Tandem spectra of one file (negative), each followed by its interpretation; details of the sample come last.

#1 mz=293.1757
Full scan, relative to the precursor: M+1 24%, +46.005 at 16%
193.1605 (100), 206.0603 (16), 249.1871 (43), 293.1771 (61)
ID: Ion C17H25O4-, likely [M-H]- of C17H26O4; structure open. Elutes at 19.7 min. Collision energy 30.
Assigned peaks: 193.1605: C13H21O-; 293.1771: C17H25O4- precursor

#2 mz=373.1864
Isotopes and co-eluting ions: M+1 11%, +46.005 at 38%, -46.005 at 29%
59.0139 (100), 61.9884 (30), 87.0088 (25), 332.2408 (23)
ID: Best ion formula, uncertain: C18H29O8-. Elutes at 19.7 min. Collision energy 30.
Assigned peaks: 59.0139: C2H3O2-; 87.0088: C3H3O3-

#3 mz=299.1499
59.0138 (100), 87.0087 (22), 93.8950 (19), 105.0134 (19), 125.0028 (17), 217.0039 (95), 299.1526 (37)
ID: Best ion formula, uncertain: C15H23O6-. A better scan would help confirm this. The spectrum may be mixed. Elutes at 19.7 min. Collision energy 30.

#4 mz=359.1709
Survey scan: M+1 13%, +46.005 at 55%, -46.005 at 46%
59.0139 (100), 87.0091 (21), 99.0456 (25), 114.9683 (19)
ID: Best ion formula, uncertain: C17H27O8-. Elutes at 19.7 min. Collision energy 30.
Assigned peaks: 59.0139: C2H3O2-; 87.0091: C3H3O3-; 99.0456: C5H7O2-

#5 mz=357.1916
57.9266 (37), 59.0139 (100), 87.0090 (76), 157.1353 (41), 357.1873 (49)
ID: Best ion formula, uncertain: C18H29O7-. The spectrum may be mixed. Elutes at 19.7 min. Collision energy 30.
Assigned peaks: 59.0139: C2H3O2-; 87.0090: C3H3O3-

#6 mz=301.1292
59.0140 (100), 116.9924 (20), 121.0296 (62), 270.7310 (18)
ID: Best ion formula, uncertain: C14H21O7-. The spectrum may be mixed. Elutes at 19.7 min. Collision energy 30.
Assigned peaks: 59.0140: C2H3O2-; 121.0296: C7H5O2-

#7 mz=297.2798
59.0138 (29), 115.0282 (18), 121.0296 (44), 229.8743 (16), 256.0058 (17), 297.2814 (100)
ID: Best ion formula, uncertain: C19H37O2-. A better scan would help confirm this. The spectrum may be mixed. Elutes at 19.7 min. Collision energy 30.

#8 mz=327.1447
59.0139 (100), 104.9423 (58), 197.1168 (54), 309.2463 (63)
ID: Best ion formula, uncertain: C16H23O7-. The spectrum may be mixed. Elutes at 19.7 min. Collision energy 30.

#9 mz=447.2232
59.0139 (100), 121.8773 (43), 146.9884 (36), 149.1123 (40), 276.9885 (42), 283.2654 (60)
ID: Best ion formula, uncertain: C21H35O10-. Much of the strong signal is not assigned to this ion. The spectrum may be mixed. Elutes at 19.7 min. Collision energy 30.

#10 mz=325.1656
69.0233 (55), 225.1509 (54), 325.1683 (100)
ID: Best ion formula, uncertain: C17H25O6-. A better scan would help confirm this. The spectrum may be mixed. Elutes at 19.7 min. Collision energy 30.

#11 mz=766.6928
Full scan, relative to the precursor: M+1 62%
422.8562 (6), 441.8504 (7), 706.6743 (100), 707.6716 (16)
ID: Ion formula C47H92NO6-; adduct and structure open. Elutes at 19.7 min. Collision energy 30.

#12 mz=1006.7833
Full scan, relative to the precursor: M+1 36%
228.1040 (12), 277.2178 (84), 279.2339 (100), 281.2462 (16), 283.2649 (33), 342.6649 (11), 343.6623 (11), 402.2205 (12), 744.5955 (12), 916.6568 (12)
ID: Ion C59H109NO9P-, likely [M-H]- of C59H110NO9P; structure open. Elutes at 19.7 min. Collision energy 30.
Candidates for C59H110NO9P [M-H]-, with the chance of each: CCC=CCC=CCC=CCCCCCCCC(=O)OCC(COP(=O)(O)OCCNC(=O)CCCCCCCCCCCCCCCCC)OC(=O)CCCCCCCCCCCCCCCCC, p=30%; CCC=CCC=CCC=CCCCCCCCC(=O)OCC(COP(=O)(O)OCCNC(=O)CCCCCCCCCCCCCCC)OC(=O)CCCCCCCCCCCCCCCCCCC, p=5%; not listed, p=65%
Assigned peaks: 228.1040: C14H14NO2-; 277.2178: C18H29O2-; 279.2339: C18H31O2-; 283.2649: C18H35O2-; 402.2205: C23H33NO3P-

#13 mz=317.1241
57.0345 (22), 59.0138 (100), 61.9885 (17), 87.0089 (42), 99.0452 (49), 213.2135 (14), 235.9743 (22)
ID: Ion formula C14H21O8-; adduct and structure open. A better scan would help confirm this. The spectrum may be mixed. Elutes at 19.7 min. Collision energy 30.
Assigned peaks: 57.0345: C3H5O-; 59.0138: C2H3O2-; 87.0089: C3H3O3-; 99.0452: C5H7O2-

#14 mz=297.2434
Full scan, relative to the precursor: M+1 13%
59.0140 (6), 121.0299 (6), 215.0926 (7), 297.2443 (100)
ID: Best ion formula, uncertain: C18H33O3-. Elutes at 19.7 min. Collision energy 30.

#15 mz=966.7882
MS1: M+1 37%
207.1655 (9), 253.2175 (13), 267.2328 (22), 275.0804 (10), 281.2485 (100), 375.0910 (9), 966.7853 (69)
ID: Ion C57H109NO8P-, likely [M-H]- of C57H110NO8P; structure open. Elutes at 19.7 min. Collision energy 30.
Candidates for C57H110NO8P [M-H]-, with the chance of each: CCCCCCCCC=CCCCCCCCC(=O)OC(COC=CCCCCCCCCCCCCCCCC)COP(=O)(O)OCCNC(=O)CCCCCCCCCCCCCCC, p=14%; CCCCCCCCC=CCCCCCCCC(=O)OC(COC=CCCCCCCCCCCCCCC)COP(=O)(O)OCCNC(=O)CCCCCCCCCCCCCCCCC, p=7%; CCCCCCCCC=CCCCCCCCC(=O)OC(COC=CCCCCCCCCCCCCCCCCCCCCCCCCCC)COP(=O)(O)OCCNC(=O)CCCCC, p=5%; CCCCCCCC=CCCCCCCCC(=O)OC(COC=CCCCCCCCCCCCCC(C)C)COP(=O)(O)OCCNC(=O)CCCCCCCCCCCCCCCCC (in silico), p=3%; not listed, p=71%
Assigned peaks: 253.2175: C16H29O2-; 267.2328: C17H31O2-; 281.2485: C18H33O2-; 966.7853: C57H109NO8P- precursor

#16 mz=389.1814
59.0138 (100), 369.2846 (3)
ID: Best ion formula, uncertain: C18H29O9-. The spectrum may be mixed. Elutes at 19.7 min. Collision energy 30.
Assigned peaks: 59.0138: C2H3O2-

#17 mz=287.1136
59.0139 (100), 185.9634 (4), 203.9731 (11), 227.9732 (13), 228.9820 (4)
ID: Best ion formula, uncertain: C13H19O7-. The spectrum may be mixed. Elutes at 19.7 min. Collision energy 30.
Assigned peaks: 59.0139: C2H3O2-

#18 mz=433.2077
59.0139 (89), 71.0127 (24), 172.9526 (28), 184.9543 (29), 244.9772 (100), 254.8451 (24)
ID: Best ion formula, uncertain: C20H33O10-. A better scan would help confirm this. Much of the strong signal is not assigned to this ion. The spectrum may be mixed. Elutes at 19.7 min. Collision energy 30.

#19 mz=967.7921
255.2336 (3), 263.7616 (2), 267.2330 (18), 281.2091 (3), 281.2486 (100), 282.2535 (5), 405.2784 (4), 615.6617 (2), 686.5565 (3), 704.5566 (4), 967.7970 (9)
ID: Tentatively CCCCCCC=CCCCCCCCCCC(=O)OC(COC=CCCCCCCCCCCCCCCCCCCCCCC)COP(=O)(O)OCCNC(=O)CCCCCCCCC or a related isomer (C57H110NO8P, [M-H]-). Class: Glycerophospholipids. The selected precursor is its M+1 isotope peak. The spectrum may be mixed. Elutes at 19.7 min. Collision energy 30.

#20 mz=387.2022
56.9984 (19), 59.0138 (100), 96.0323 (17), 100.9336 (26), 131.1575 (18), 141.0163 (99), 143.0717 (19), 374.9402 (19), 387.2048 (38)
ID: Best ion formula, uncertain: C19H31O8-. A better scan would help confirm this. Much of the strong signal is not assigned to this ion. The spectrum may be mixed. Elutes at 19.7 min. Collision energy 30.

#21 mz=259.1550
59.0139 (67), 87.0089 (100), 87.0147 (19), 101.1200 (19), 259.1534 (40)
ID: Ion C13H23O5-, likely [M-H]- of C13H24O5; structure open. The spectrum may be mixed. Elutes at 19.7 min. Collision energy 30.
Assigned peaks: 59.0139: C2H3O2-; 87.0089: C3H3O3-; 259.1534: C13H23O5- precursor

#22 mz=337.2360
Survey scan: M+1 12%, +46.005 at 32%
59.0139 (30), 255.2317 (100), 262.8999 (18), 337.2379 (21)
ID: Best ion formula, uncertain: C18H34NaO4-. Another ion of the same compound would help confirm this. Elutes at 19.7 min. Collision energy 30.

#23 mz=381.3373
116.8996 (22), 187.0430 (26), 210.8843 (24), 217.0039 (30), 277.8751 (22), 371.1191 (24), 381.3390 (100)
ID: Best ion formula, uncertain: C24H45O3-. A better scan would help confirm this. Much of the strong signal is not assigned to this ion. The spectrum may be mixed. Elutes at 19.7 min. Collision energy 30.

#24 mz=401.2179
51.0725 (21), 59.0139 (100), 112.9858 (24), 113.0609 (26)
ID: Best ion formula, uncertain: C20H33O8-. The spectrum may be mixed. Elutes at 19.7 min. Collision energy 30.
Assigned peaks: 59.0139: C2H3O2-; 113.0609: C6H9O2-

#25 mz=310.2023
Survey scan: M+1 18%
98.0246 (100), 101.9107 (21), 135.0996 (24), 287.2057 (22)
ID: Best ion formula, uncertain: C17H28NO4-. Elutes at 19.7 min. Collision energy 30.
Assigned peaks: 98.0246: C4H4NO2-

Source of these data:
Mass spectrometer: Thermo Orbitrap ID-X Tribrid
Method: negative mode lipidomics, C18
Run type: pooled QC
This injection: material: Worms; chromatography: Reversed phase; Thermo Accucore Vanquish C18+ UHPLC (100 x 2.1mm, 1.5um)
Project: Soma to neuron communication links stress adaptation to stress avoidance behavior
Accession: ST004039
